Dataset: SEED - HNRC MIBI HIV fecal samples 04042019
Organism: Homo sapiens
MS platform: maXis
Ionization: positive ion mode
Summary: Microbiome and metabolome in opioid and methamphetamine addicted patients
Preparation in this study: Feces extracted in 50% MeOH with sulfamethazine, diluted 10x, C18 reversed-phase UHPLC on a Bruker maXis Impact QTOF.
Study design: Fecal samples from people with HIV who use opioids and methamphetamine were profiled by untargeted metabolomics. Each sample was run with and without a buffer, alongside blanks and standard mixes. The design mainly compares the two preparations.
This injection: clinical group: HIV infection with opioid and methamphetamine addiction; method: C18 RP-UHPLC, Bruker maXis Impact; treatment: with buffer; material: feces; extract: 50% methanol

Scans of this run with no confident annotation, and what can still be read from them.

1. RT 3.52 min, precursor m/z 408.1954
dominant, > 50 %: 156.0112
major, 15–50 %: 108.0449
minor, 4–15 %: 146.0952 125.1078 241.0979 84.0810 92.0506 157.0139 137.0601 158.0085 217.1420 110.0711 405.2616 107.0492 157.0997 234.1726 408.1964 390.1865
C20H30N3O4S+; most likely C20H29N3O4S as [M+H]+. No structure assigned. Likely class: Benzene and substituted derivatives. (p = 0.80).
Structure candidates for C20H29N3O4S [M+H]+, most likely first: CC(C)CN(CC(O)C(N)C(O)c1ccccc1)S(=O)(=O)c1ccc(N)cc1 (in silico) 6%; CC(C)(O)CN(CC(O)C(N)Cc1ccccc1)S(=O)(=O)c1ccc(N)cc1 6%; CC(C)CN(CC(O)C(N)Cc1cccc(O)c1)S(=O)(=O)c1ccc(N)cc1 (in silico) 5%; CC(C)CN(CC(O)C(N)Cc1ccccc1O)S(=O)(=O)c1ccc(N)cc1 (in silico) 4%; none of these 79%
Assigned peaks: 408.1964: precursor; 390.1865: C20H28N3O3S+; 241.0979: C14H13N2O2+; 156.0112: C6H6NO2S+; 137.0601: C8H9O2+; 125.1078: C7H13N2+; 110.0711: C5H8N3+; 108.0449: C6H6NO+; 107.0492: C7H7O+; 84.0810: C5H10N+

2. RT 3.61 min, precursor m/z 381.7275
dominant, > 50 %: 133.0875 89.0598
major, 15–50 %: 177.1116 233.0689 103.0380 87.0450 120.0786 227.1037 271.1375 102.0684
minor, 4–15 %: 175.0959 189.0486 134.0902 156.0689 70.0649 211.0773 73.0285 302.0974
Fragments with one fitting formula: 89.0598 C4H9O2+, 73.0285 C3H5O2+, 70.0649 C4H8N+.

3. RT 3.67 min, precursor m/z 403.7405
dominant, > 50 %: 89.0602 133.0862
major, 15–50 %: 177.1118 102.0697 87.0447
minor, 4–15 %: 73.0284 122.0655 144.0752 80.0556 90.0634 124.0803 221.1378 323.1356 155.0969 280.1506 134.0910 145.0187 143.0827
Fragments with one fitting formula: 133.0862 C6H13O3+, 89.0602 C4H9O2+, 87.0447 C4H7O2+, 73.0284 C3H5O2+.

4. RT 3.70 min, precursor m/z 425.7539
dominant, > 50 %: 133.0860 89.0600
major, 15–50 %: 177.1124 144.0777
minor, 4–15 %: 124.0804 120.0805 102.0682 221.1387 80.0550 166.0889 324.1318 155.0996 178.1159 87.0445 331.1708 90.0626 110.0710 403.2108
Fragments with one fitting formula: 133.0860 C6H13O3+, 120.0805 C8H10N+, 89.0600 C4H9O2+.

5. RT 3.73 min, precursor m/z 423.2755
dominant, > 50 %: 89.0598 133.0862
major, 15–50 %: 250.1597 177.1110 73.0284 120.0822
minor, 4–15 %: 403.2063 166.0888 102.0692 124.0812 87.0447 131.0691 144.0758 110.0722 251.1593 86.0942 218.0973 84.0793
Fragments with one fitting formula: 133.0862 C6H13O3+, 89.0598 C4H9O2+, 87.0447 C4H7O2+, 73.0284 C3H5O2+.

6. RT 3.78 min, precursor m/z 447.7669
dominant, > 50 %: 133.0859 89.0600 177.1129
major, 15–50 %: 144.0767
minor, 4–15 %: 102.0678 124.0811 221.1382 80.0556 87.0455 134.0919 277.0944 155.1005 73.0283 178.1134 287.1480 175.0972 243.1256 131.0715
Fragments with one fitting formula: 144.0767 C5H10N3O2+, 133.0859 C6H13O3+, 89.0600 C4H9O2+, 73.0283 C3H5O2+.

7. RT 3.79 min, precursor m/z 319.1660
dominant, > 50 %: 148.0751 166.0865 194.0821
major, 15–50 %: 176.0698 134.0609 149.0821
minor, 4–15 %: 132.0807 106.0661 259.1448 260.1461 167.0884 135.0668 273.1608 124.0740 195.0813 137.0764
C17H23N2O4+; most likely C17H22N2O4 as [M+H]+. No structure assigned. A better scan would help confirm this. (p = 0.87).
Assigned peaks: 273.1608: C16H21N2O2+; 259.1448: C15H19N2O2+; 195.0813: C14H11O+; 194.0821: C10H12NO3+; 166.0865: C9H12NO2+; 148.0751: C9H10NO+; 134.0609: C8H8NO+; 132.0807: C9H10N+; 106.0661: C7H8N+

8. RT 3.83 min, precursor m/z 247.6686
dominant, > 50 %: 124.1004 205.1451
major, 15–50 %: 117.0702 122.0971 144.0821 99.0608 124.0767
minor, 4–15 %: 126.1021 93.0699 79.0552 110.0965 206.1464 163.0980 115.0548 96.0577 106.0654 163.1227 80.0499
Unknown.

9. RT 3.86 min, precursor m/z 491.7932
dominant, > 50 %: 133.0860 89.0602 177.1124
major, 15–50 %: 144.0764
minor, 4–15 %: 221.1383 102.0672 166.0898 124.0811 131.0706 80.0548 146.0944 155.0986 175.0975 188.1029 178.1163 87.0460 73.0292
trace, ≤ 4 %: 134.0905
Fragments with one fitting formula: 144.0764 C5H10N3O2+, 133.0860 C6H13O3+, 131.0706 C6H11O3+, 89.0602 C4H9O2+.

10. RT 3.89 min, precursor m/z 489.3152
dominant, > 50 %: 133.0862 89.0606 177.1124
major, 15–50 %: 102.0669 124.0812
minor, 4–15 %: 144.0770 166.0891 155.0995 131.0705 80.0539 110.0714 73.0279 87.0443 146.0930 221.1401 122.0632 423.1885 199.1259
Fragments with one fitting formula: 144.0770 C5H10N3O2+, 133.0862 C6H13O3+, 131.0705 C6H11O3+, 110.0714 C5H8N3+, 87.0443 C4H7O2+, 73.0279 C3H5O2+.

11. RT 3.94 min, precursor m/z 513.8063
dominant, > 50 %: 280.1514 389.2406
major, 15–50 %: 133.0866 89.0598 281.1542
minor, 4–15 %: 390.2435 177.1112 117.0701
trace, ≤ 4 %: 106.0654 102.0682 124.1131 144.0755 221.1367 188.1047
Fragments with one fitting formula: 133.0866 C6H13O3+, 117.0701 C9H9+, 89.0598 C4H9O2+.

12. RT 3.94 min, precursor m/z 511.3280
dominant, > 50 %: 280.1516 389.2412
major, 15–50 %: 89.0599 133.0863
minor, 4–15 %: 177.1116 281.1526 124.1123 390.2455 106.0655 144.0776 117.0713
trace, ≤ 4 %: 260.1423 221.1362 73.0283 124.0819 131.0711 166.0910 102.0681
Fragments with one fitting formula: 133.0863 C6H13O3+, 124.1123 C8H14N+, 106.0655 C7H8N+, 89.0599 C4H9O2+.

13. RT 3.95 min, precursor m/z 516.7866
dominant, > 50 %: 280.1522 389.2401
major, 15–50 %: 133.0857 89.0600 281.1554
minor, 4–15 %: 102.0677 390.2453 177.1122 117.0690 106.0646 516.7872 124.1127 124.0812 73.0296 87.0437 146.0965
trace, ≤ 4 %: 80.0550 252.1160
Fragments with one fitting formula: 124.1127 C8H14N+, 106.0646 C7H8N+, 89.0600 C4H9O2+.

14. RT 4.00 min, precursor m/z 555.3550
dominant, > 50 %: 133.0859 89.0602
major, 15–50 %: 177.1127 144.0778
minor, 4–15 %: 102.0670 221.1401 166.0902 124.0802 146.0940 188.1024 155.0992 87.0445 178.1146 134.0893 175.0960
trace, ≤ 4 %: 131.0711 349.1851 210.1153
Fragments with one fitting formula: 133.0859 C6H13O3+, 89.0602 C4H9O2+, 87.0445 C4H7O2+.

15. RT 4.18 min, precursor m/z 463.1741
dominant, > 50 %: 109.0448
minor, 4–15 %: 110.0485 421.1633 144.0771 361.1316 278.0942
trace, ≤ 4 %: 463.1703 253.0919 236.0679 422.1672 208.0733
[M+H]+ of C20H23FN6O6, probably CC(=O)NNC(=O)C(=O)NC(C)(C)c1nc(C(=O)NCc2ccc(F)cc2)c(O)c(=O)n1C. (p = 0.76).
Structure candidates for C20H23FN6O6 [M+H]+, most likely first: CC(=O)NNC(=O)C(=O)NC(C)(C)c1nc(C(=O)NCc2ccc(F)cc2)c(O)c(=O)n1C 76%; none of these 24%
Assigned peaks: 463.1703: precursor; 421.1633: C18H22FN6O5+; 361.1316: C17H18FN4O4+; 278.0942: C13H13FN3O3+ (*c1nc(C(=O)NCc2ccc(F)cc2)c(O)c(=O)n1C); 144.0771: C5H10N3O2+; 109.0448: C7H6F+ fluorobenzyl
